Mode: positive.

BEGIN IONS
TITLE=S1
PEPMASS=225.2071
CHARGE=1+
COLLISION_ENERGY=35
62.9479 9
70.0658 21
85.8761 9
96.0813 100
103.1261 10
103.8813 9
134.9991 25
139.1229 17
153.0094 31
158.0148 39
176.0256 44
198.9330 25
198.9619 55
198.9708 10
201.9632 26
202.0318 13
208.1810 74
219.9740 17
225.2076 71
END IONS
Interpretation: Ion formula probably C12H25N4+. Much of the strong signal is not assigned to this ion. The spectrum may be mixed. Eluted at 1373 s.

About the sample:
Instrument: Q Exactive
Latitude and longitude as deposited: 48.15 N, 123.01 W
Dose: 90 nM
Material: marine particulate matter on filter
Method: HILIC positive mode DDA
Time: 12 hours
Setting: Puget Sound seawater, 8 m depth, summer
Treatment: 13C7,15N-labelled homarine
Title: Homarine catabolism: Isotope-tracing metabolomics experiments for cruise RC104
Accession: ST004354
